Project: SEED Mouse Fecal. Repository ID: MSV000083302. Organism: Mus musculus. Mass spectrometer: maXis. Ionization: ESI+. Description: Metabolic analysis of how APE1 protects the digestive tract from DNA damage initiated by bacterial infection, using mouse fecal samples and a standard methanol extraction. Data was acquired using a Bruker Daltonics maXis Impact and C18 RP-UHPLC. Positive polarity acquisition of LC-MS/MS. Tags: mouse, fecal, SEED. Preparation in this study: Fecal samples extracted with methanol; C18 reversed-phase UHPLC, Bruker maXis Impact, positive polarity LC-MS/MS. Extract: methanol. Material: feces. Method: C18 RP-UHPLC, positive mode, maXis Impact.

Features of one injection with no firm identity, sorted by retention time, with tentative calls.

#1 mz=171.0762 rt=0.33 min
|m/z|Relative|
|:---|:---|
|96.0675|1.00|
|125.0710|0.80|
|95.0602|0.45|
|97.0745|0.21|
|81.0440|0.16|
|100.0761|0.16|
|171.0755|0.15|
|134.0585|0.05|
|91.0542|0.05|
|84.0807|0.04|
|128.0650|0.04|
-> Tentatively 1-methyl-5-imidazolelactic acid, Cn1cncc1CC(O)C(=O)O (C7H10N2O3, [M+H]+). Class: Azoles. (p = 0.62).
Peaks:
- 81.0440 C4H5N2+ (loss of C3H6O3)
- 84.0807 C5H10N+ (loss of C2HNO3)
- 95.0602 C5H7N2+ (loss of C2H4O3)
- 97.0745 C5H9N2+ (loss of C2H2O3)
- 100.0761 C5H10NO+ (loss of C2HNO2)
- 125.0710 C6H9N2O+ (loss of CH2O2)
- 171.0755 C7H11N2O3+ precursor
Chance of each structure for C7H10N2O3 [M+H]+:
- 1-methyl-5-imidazolelactic acid, Cn1cncc1CC(O)C(=O)O 0.62
- 2-hydroxy-3-(1-methylimidazol-4-yl)propanoic acid, Cn1cnc(CC(O)C(=O)O)c1 0.07
- none of these 0.31

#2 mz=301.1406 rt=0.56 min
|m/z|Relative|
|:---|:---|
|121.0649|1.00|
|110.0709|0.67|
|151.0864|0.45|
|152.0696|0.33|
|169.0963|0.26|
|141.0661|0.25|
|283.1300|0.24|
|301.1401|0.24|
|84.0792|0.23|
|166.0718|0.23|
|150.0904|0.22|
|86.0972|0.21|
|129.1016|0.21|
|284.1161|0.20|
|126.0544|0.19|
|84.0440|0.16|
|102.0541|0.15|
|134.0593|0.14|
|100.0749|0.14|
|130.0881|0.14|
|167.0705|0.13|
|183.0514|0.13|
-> Losses from the precursor: NH3 to 284.1161, H2O to 283.1300, C5H8O4 to 169.0963. Low-mass fragments fit 102.0541 C4H8NO2+, 86.0972 C5H12N+, 84.0792 C5H10N+. Possible markers: 86.0972 (leucine or isoleucine immonium), 84.0792 (lysine or pipecolate immonium). Candidate ion formulas, none certain: C13H21N2O6+ (score 0.34, explains 92%). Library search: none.

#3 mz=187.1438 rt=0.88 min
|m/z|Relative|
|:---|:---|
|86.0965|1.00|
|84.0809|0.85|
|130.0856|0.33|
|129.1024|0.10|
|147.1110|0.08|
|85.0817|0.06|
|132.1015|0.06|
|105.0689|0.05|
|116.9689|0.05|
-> C9H19N2O2+; most likely C9H18N2O2 as [M+H]+. No structure assigned. Class: Carboxylic acids and derivatives. (p = 0.81).
Peaks:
- 84.0809 C5H10N+
- 86.0965 C5H12N+
- 105.0689 C8H9+ (loss of CH10N2O2)
- 129.1024 C6H13N2O+ (loss of C3H6O)
- 130.0856 C6H12NO2+ (loss of C3H7N)
- 132.1015 C6H14NO2+ (loss of C3H5N)
- 147.1110 C6H15N2O2+ (loss of C3H4)

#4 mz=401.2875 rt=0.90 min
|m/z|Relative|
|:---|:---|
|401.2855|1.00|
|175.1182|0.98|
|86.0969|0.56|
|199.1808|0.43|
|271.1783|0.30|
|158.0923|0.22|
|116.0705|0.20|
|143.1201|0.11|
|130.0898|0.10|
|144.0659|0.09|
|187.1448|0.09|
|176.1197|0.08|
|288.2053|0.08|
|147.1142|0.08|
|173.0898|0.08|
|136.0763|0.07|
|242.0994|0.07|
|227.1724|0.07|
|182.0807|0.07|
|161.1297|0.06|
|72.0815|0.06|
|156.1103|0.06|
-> [M+H]+ of C18H36N6O4; probably leucylisoleucylarginine, CCC(C)C(NC(=O)C(N)CC(C)C)C(=O)NC(CCCN=C(N)N)C(=O)O or a near isomer. Class: Polypeptides. (p = 0.76).
Peaks:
- 72.0815 C4H10N+
- 86.0969 C5H12N+
- 116.0705 C5H10NO2+
- 136.0763 C8H10NO+
- 144.0659 C6H10NO3+
- 147.1142 C11H15+
- 158.0923 C6H12N3O2+
- 161.1297 C12H17+
- 175.1182 C6H15N4O2+
- 182.0807 C9H12NO3+
- 199.1808 C11H23N2O+
- 227.1724 C12H23N2O2+
- 288.2053 C17H26N3O+
- 401.2855 C18H37N6O4+ precursor
Chance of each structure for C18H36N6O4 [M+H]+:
- IIR, CCC(C)C(N)C(=O)NC(C(=O)NC(CCCN=C(N)N)C(=O)O)C(C)CC 0.16
- leucylisoleucylarginine, CCC(C)C(NC(=O)C(N)CC(C)C)C(=O)NC(CCCN=C(N)N)C(=O)O 0.12
- leucylleucylarginine, CC(C)CC(N)C(=O)NC(CC(C)C)C(=O)NC(CCCN=C(N)N)C(=O)O 0.10
- isoleucylleucylarginine, CCC(C)C(N)C(=O)NC(CC(C)C)C(=O)NC(CCCN=C(N)N)C(=O)O 0.03
- none of these 0.59

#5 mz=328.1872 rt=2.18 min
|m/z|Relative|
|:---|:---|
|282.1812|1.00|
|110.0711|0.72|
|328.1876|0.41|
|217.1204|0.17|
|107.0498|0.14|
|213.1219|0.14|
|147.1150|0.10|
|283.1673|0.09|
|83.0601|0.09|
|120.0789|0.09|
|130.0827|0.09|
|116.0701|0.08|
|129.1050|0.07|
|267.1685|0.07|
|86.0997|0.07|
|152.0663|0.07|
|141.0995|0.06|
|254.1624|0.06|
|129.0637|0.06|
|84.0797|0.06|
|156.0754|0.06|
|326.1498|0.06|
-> C15H26N3O5+; most likely C15H25N3O5 as [M+H]+. No structure assigned. This scan alone may not settle the call. (p = 0.79).
Peaks:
- 83.0601 C4H7N2+
- 84.0797 C5H10N+
- 107.0498 C7H7O+
- 110.0711 C5H8N3+
- 116.0701 C5H10NO2+
- 120.0789 C8H10N+
- 129.0637 C5H9N2O2+
- 141.0995 C7H13N2O+
- 147.1150 C11H15+
- 152.0663 C3H10N3O4+
- 156.0754 C6H10N3O2+
- 213.1219 C10H17N2O3+
- 217.1204 C14H17O2+
- 267.1685 C14H23N2O3+ (loss of CH3NO2)
- 282.1812 C14H24N3O3+ (loss of CH2O2)
- 328.1876 C15H26N3O5+ precursor

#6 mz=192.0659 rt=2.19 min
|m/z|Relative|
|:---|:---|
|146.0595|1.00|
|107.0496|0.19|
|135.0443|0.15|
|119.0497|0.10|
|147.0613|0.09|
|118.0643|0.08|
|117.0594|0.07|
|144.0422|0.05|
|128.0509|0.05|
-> Tentatively 5-hydroxyindole-3-acetic acid, O=C(O)Cc1c[nH]c2ccc(O)cc12 (C10H9NO3, [M+H]+). Class: Indoles and derivatives. (p = 0.63).
Peaks:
- 107.0496 C7H7O+ (loss of C3H3NO2)
- 118.0643 C8H8N+ (loss of C2H2O3)
- 119.0497 C8H7O+ (loss of C2H3NO2)
- 135.0443 C8H7O2+ (loss of C2H3NO)
- 144.0422 C9H6NO+ (loss of CH4O2)
- 146.0595 C9H8NO+ (loss of CH2O2)
Chance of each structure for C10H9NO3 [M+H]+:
- 5-hydroxyindole-3-acetic acid, O=C(O)Cc1c[nH]c2ccc(O)cc12 0.63
- none of these 0.37

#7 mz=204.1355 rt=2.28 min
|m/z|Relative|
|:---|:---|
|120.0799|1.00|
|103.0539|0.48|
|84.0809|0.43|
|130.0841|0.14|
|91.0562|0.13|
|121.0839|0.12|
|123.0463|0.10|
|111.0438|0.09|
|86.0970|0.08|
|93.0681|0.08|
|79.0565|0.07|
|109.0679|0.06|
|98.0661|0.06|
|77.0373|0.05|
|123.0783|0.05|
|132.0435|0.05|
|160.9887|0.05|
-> Low-mass fragments fit 86.0970 C5H12N+, 84.0809 C5H10N+. Possible markers: 84.0809 (lysine or pipecolate immonium). Candidate ion formulas, none certain: C13H18NO+ (score 0.43, explains 57%). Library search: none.

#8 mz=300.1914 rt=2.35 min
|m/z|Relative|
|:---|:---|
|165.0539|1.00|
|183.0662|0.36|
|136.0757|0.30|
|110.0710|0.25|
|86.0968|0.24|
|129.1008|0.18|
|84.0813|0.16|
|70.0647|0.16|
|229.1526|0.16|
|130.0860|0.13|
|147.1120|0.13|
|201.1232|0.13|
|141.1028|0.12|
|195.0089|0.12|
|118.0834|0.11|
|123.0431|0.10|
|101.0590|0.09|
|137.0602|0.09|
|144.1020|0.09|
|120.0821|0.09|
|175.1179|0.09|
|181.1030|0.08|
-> Tentative composition C14H26N3O4+. This scan alone may not settle the call. (p = 0.65).
Peaks:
- 70.0647 C4H8N+
- 84.0813 C5H10N+
- 86.0968 C5H12N+
- 101.0590 C5H9O2+
- 110.0710 C5H8N3+
- 123.0431 C7H7O2+
- 129.1008 C6H13N2O+
- 130.0860 C6H12NO2+
- 136.0757 C8H10NO+
- 137.0602 C8H9O2+
- 141.1028 C7H13N2O+
- 144.1020 C7H14NO2+
- 147.1120 C6H15N2O2+
- 165.0539 C9H9O3+
- 183.0662 C9H11O4+
- 201.1232 C9H17N2O3+ (loss of C5H9NO)
- 229.1526 C11H21N2O3+ (loss of C3H5NO)
Chance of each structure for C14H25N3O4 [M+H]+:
- Leu-Ala-Pro, CC(C)CC(N)C(=O)NC(C)C(=O)N1CCCC1C(=O)O 0.11
- Ala-Ile-Pro, CCC(C)C(NC(=O)C(C)N)C(=O)N1CCCC1C(=O)O 0.08
- Ile-Ala-Pro, CCC(C)C(N)C(=O)NC(C)C(=O)N1CCCC1C(=O)O 0.06
- Ala-Leu-Pro, CC(C)CC(NC(=O)C(C)N)C(=O)N1CCCC1C(=O)O 0.06
- none of these 0.69
